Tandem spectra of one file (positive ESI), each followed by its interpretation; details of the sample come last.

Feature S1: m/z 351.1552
m=83.0494;h=2 <C5H7O+>
m=85.0286;h=2 <C4H5O2+>
m=87.0442;h=2 <C4H7O2+>
m=97.0649;h=2 <C6H9O+>
m=99.0442;h=3 <C5H7O2+>
m=111.0440;h=3 <C6H7O2+>
m=136.0761;h=2 <C8H10NO+>
m=145.0666;h=2
m=173.0964;h=3 <C12H13O+>
m=185.0962;h=2 <C13H13O+>
m=199.1118;h=2 <C14H15O+>
m=201.0909;h=2 <C13H13O2+>
m=213.0913;h=2 <C14H13O2+>
m=227.1068;h=2 <C15H15O2+>
m=241.0969;h=2 <C14H13N2O2+>
m=259.1035;h=2
m=261.1231;h=3 <C14H17N2O3+ loss of C3H6O3>
m=264.1232;h=3 <C14H18NO4+ loss of C3H5NO2>
m=273.1218;h=4 <C12H19NO6+•>
m=277.1202;h=3
m=287.0972;h=3
m=287.1325;h=3
m=289.1545;h=3 <C16H21N2O3+ loss of CH2O3>
m=291.1338;h=5 <C15H19N2O4+ loss of C2H4O2>
m=301.1188;h=7 <C16H17N2O4+ loss of CH6O2>
m=305.1106;h=3
m=305.1481;h=5
m=307.1657;h=3 <C16H23N2O4+ loss of CO2>
m=315.0928;h=2
m=315.1312;h=4
m=319.1282;h=14 <C16H19N2O5+ loss of CH4O>
m=333.1068;h=8
m=333.1442;h=23 <C17H21N2O5+ loss of H2O>
m=333.1812;h=3
m=334.1334;h=5
m=351.1557;h=100 <C17H23N2O6+ precursor>
Result: Best ion formula, uncertain: C17H23N2O6+. RT = 190 s

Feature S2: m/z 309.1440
m=113.0598;h=17 <C6H9O2+>
m=123.0796;h=4 <C8H11O+>
m=133.1012;h=4 <C10H13+>
m=135.0475;h=27
m=154.0503;h=5 <C7H8NO3+>
m=159.0804;h=4 <C11H11O+>
m=160.0754;h=4 <C10H10NO+>
m=161.0627;h=5
m=162.0917;h=4 <C10H12NO+>
m=202.1232;h=6 <C13H16NO+>
m=218.1182;h=4 <C13H16NO2+ loss of C2H5NO3>
m=228.0656;h=8 <C13H10NO3+ loss of C2H11NO2>
m=230.1174;h=8 <C14H16NO2+ loss of CH5NO3>
m=231.1124;h=6 <C13H15N2O2+ loss of C2H6O3>
m=233.1286;h=4 <C13H17N2O2+ loss of C2H4O3>
m=245.0918;h=6 <C13H13N2O3+ loss of C2H8O2>
m=246.0757;h=5 <C13H12NO4+ loss of C2H9NO>
m=246.1123;h=7 <C14H16NO3+ loss of CH5NO2>
m=247.1442;h=11 <C14H19N2O2+ loss of CH2O3>
m=248.1283;h=5 <C14H18NO3+ loss of CH3NO2>
m=249.1268;h=4
m=259.1085;h=6 <C14H15N2O3+ loss of CH6O2>
m=263.1385;h=9 <C14H19N2O3+ loss of CH2O2>
m=264.1230;h=5 <C14H18NO4+ loss of CH3NO>
m=265.1548;h=16 <C14H21N2O3+ loss of CO2>
m=273.0863;h=11
m=273.1214;h=6
m=274.0709;h=7
m=277.1180;h=8 <C14H17N2O4+ loss of CH4O>
m=277.1509;h=5
m=291.0972;h=37
m=291.1334;h=27 <C15H19N2O4+ loss of H2O>
m=291.1702;h=5
m=292.0813;h=28
m=292.1182;h=8 <C15H18NO5+ loss of NH3>
m=309.1441;h=100 <C15H21N2O5+ precursor>
Result: Best ion formula, uncertain: C15H21N2O5+. A better scan would help confirm this. RT = 183 s

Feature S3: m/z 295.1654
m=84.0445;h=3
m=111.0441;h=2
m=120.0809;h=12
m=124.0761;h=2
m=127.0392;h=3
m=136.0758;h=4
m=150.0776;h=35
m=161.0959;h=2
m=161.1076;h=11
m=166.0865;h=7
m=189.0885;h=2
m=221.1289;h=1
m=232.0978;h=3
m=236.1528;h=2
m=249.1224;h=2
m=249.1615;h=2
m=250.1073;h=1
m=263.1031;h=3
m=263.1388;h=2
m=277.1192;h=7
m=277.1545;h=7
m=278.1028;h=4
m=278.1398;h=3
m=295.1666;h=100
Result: Best ion formula, uncertain: C15H23N2O4+. RT = 181 s

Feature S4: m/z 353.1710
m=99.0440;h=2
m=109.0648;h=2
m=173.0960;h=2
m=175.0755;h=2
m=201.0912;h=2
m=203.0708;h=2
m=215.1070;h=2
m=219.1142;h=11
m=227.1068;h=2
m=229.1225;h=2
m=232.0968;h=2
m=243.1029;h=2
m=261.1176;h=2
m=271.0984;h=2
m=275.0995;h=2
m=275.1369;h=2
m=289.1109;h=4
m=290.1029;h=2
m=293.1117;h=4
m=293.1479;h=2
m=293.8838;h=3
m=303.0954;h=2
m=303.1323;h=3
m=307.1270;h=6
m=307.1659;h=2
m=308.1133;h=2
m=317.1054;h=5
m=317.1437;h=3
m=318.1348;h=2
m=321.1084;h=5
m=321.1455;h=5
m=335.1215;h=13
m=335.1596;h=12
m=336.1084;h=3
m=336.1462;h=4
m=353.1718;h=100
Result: Precursor loses H2O to 335.1596, CH4O to 321.1455, H2O + NH3 to 318.1348, C2H7N to 308.1133. Small ions: 109.0648 C7H9O+, 99.0440 C5H7O2+. RT = 189 s

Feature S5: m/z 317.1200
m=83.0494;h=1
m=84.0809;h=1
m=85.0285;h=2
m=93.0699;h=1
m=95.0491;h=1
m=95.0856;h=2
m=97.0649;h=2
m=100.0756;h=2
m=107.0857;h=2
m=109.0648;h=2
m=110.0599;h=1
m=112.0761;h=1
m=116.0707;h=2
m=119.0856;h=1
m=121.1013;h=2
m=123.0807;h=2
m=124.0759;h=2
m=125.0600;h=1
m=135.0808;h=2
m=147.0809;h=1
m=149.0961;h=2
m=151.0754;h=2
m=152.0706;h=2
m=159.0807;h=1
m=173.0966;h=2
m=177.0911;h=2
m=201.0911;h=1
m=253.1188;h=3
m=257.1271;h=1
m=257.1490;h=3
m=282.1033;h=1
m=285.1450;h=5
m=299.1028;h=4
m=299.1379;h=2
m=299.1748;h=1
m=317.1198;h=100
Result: Small ions: 151.0754 C9H11O2+, 149.0961 C10H13O+, 135.0808 C9H11O+, 125.0600 C7H9O2+, 123.0807 C8H11O+, 121.1013 C9H13+, 119.0856 C9H11+, 116.0707 C5H10NO2+, 112.0761 C6H10NO+, 110.0599 C6H8NO+, 109.0648 C7H9O+, 107.0857 C8H11+, 100.0756 C5H10NO+, 97.0649 C6H9O+, 95.0856 C7H11+, 95.0491 C6H7O+, 93.0699 C7H9+, 85.0285 C4H5O2+, 84.0809 C5H10N+, 83.0494 C5H7O+. Often a marker: 84.0809 (lysine or pipecolate immonium); isomers are possible. RT = 189 s

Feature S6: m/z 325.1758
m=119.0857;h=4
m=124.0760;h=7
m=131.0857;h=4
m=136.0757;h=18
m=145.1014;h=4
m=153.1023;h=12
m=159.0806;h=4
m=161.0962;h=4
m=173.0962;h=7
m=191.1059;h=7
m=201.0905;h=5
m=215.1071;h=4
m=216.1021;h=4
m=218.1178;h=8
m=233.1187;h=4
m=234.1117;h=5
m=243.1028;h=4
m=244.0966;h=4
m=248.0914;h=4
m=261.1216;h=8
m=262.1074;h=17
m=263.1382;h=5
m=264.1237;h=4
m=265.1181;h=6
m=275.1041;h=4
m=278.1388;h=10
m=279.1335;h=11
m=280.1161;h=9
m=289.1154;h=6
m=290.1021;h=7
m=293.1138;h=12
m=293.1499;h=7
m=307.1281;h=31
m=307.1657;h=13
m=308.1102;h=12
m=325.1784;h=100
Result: Precursor loses H2O to 307.1657, CH4O to 293.1499, C2H6O to 279.1335, C3H9NO2 to 234.1117. Small ions: 153.1023 C8H13N2O+, 145.1014 C11H13+, 136.0757 C8H10NO+, 131.0857 C10H11+, 124.0760 C7H10NO+, 119.0857 C9H11+. Often a marker: 136.0757 (tyrosine immonium); isomers are possible. RT = 186 s

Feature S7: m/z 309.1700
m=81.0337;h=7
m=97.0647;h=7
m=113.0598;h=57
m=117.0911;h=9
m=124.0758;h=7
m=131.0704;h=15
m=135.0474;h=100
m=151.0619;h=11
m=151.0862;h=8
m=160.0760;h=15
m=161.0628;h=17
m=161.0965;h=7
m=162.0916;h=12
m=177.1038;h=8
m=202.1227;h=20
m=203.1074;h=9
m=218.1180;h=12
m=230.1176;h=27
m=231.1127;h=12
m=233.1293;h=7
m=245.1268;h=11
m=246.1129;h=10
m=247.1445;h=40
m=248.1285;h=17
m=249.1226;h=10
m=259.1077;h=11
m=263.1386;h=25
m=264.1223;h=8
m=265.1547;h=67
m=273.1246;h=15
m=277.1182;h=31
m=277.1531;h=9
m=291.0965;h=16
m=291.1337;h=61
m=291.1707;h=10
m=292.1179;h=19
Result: Best ion formula, uncertain: C17H25O5+. The call may need more than this one scan. RT = 186 s

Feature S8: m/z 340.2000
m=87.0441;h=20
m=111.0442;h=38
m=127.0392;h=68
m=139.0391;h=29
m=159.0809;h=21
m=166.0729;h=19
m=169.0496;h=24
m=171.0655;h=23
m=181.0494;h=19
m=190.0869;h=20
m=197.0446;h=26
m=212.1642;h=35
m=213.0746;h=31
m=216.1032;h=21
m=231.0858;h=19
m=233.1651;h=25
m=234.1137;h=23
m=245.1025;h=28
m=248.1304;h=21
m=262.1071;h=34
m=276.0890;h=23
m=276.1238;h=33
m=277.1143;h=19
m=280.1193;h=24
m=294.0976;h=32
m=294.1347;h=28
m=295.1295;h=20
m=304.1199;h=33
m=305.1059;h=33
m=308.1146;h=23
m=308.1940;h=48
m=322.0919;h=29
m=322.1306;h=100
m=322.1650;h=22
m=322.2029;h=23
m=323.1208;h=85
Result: Small ions: 166.0729 C6H8N5O+, 139.0391 C7H7O3+, 127.0392 C6H7O3+, 111.0442 C6H7O2+, 87.0441 C4H7O2+. RT = 187 s

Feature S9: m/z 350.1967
m=83.0493;h=2 <C5H7O+>
m=84.0445;h=1 <C4H6NO+>
m=85.0286;h=1 <C4H5O2+>
m=88.0395;h=1 <C3H6NO2+>
m=96.0808;h=1 <C6H10N+>
m=111.0443;h=1 <C6H7O2+>
m=124.0757;h=2 <C7H10NO+>
m=138.0552;h=1 <C7H8NO2+>
m=139.0390;h=1 <C7H7O3+>
m=149.0599;h=9 <C9H9O2+>
m=153.0553;h=1 <C8H9O3+>
m=163.0757;h=1 <C10H11O2+>
m=166.1230;h=2 <C10H16NO+>
m=167.0708;h=1 <C9H11O3+>
m=181.0861;h=1 <C10H13O3+>
m=183.0653;h=2 <C9H11O4+>
m=194.0452;h=1 <C9H8NO4+>
m=209.0805;h=6 <C11H13O4+>
m=230.1189;h=1
m=269.1010;h=1
m=272.1295;h=1
m=290.1417;h=2
m=304.1208;h=2
m=304.1577;h=1
m=305.1167;h=1
m=305.1504;h=1
m=314.1045;h=1
m=314.1401;h=1
m=315.1025;h=1
m=318.1445;h=2
m=332.1118;h=4
m=332.1534;h=3
m=332.1935;h=2
m=333.1076;h=1
m=333.1451;h=4
m=350.1968;h=100 <C19H28NO5+ precursor>
Result: Best ion formula, uncertain: C19H28NO5+. RT = 187 s

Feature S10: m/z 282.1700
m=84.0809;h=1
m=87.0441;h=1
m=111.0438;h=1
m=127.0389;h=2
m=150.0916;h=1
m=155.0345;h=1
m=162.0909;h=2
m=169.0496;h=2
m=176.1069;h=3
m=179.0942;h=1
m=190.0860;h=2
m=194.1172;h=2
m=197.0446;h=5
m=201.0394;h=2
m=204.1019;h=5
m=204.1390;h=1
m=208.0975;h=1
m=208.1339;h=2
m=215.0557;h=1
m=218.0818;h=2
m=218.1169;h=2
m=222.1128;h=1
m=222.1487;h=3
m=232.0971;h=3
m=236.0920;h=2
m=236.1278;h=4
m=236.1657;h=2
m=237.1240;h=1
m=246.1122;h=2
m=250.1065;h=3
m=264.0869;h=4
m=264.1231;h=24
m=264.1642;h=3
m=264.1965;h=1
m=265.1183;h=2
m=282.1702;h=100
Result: Ion C15H24NO4+, likely [M+H]+ of C15H23NO4; structure open. RT = 181 s

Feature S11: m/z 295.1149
m=116.0707;h=9 <C5H10NO2+>
m=127.0391;h=6 <C6H7O3+>
m=134.0812;h=33 <C5H12NO3+>
m=136.0619;h=100 <C5H6N5+>
m=162.0412;h=55 <C6H4N5O+>
m=221.1290;h=7
m=236.1521;h=10
m=250.1439;h=15
m=277.1181;h=6
m=277.1543;h=8
m=278.1386;h=4
Result: Ion C11H15N6O4+, likely [M+H]+ of C11H14N6O4; structure open. RT = 190 s.
Possible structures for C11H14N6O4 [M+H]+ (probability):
NC(=O)Nc1ncnc2c1ncn2C1CC(O)C(CO)O1, p=9%
O=C(Nc1ncnc2nc[nH]c12)NC1COC(CO)C1O (in silico), p=3%
something else, p=88%

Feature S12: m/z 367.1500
m=95.0493;h=7 <C6H7O+>
m=99.0440;h=10 <C5H7O2+>
m=105.0700;h=7 <C8H9+>
m=110.0602;h=7 <C6H8NO+>
m=124.0756;h=8 <C7H10NO+>
m=157.1013;h=8 <C12H13+>
m=159.0810;h=7 <C11H11O+>
m=171.1167;h=7 <C13H15+>
m=187.0759;h=7 <C12H11O2+>
m=187.1117;h=8 <C13H15O+>
m=201.0911;h=11 <C13H13O2+>
m=213.0908;h=8 <C14H13O2+>
m=215.0712;h=7 <C13H11O3+>
m=215.1069;h=11 <C14H15O2+>
m=243.1031;h=9
m=257.1184;h=10
m=275.0967;h=8
m=285.1137;h=11
m=289.1165;h=14 <C12H19NO7+•>
m=303.1268;h=15
m=304.1197;h=8
m=305.1498;h=8 <C16H21N2O4+ loss of CH2O3>
m=307.1272;h=11
m=317.1111;h=12
m=321.1017;h=10
m=321.1431;h=17
m=322.1281;h=8 <C16H20NO6+ loss of CH3NO>
m=331.1215;h=18
m=332.1145;h=8
m=335.1240;h=20 <C16H19N2O6+ loss of CH4O>
m=335.1607;h=9
m=349.0983;h=13
m=349.1379;h=52
m=349.1786;h=16
m=350.1246;h=23 <C17H20NO7+ loss of NH3>
m=367.1494;h=100 <C17H23N2O7+ precursor>
Result: Ion C17H23N2O7+, likely [M+H]+ of C17H22N2O7; structure open. A better scan would help confirm this. RT = 180 s

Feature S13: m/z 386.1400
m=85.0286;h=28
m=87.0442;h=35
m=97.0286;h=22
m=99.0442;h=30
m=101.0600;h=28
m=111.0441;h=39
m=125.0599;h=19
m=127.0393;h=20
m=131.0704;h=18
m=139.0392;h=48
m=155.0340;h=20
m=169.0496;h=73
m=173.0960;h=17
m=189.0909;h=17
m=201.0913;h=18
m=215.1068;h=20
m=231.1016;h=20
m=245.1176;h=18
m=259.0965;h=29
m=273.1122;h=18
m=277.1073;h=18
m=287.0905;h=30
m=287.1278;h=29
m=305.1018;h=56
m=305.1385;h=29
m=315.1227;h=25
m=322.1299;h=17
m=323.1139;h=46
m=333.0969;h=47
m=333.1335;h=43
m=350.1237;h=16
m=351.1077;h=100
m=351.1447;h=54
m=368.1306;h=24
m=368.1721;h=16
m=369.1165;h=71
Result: Reads as metal adduct ion. RT = 185 s

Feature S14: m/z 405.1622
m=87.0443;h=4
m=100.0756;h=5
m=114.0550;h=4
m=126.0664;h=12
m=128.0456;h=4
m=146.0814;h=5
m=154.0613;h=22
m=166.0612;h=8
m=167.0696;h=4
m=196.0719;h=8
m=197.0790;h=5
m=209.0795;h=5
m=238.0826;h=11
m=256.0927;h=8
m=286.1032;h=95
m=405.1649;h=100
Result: Tentative formulas, best first: C15H25N4O9+ 0.55. The first would be C15H24N4O9 as [M+H]+. Under C15H25N4O9+: fragments: 286.1032 C11H16N3O6+, 256.0927 C10H14N3O5+, 238.0826 C10H12N3O4+, 196.0719 C8H10N3O3+, 167.0696 C9H11O3+, 166.0612 C7H8N3O2+, 154.0613 C6H8N3O2+, 146.0814 C6H12NO3+, 128.0456 C4H6N3O2+, 126.0664 C5H8N3O+, 114.0550 C5H8NO2+, 100.0756 C5H10NO+, 87.0443 C4H7O2+. RT = 182 s

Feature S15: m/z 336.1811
m=86.0601;h=1 <C4H8NO+>
m=98.0600;h=1 <C5H8NO+>
m=105.0700;h=1 <C8H9+>
m=110.0602;h=1 <C6H8NO+>
m=120.0808;h=1 <C8H10N+>
m=122.0602;h=1 <C7H8NO+>
m=123.0802;h=1 <C8H11O+>
m=124.0759;h=2 <C7H10NO+>
m=125.0595;h=1 <C7H9O2+>
m=126.0549;h=1 <C6H8NO2+>
m=135.0440;h=1 <C8H7O2+>
m=136.0759;h=1 <C8H10NO+>
m=151.0756;h=1 <C9H11O2+>
m=167.0701;h=1 <C9H11O3+>
m=178.0862;h=2 <C10H12NO2+>
m=184.0972;h=1 <C9H14NO3+>
m=194.0815;h=1 <C10H12NO3+>
m=195.0653;h=2 <C10H11O4+>
m=210.0768;h=1 <C10H12NO4+>
m=227.0916;h=1 <C11H15O5+>
m=272.1305;h=1
m=276.1605;h=1 <C16H22NO3+ loss of C2H4O2>
m=277.1184;h=1
m=290.1056;h=1
m=290.1422;h=1
m=290.1758;h=1 <C17H24NO3+ loss of CH2O2>
m=291.1328;h=2
m=300.1251;h=1
m=301.1197;h=1
m=304.1380;h=2
m=318.0979;h=2
m=318.1367;h=4
m=318.1763;h=4
m=318.2074;h=1
m=319.1292;h=4
m=336.1805;h=100 <C18H26NO5+ precursor>
Result: Best ion formula, uncertain: C18H26NO5+. RT = 184 s

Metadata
Source given for the study: environmental samples
Instrument: Q Exactive
This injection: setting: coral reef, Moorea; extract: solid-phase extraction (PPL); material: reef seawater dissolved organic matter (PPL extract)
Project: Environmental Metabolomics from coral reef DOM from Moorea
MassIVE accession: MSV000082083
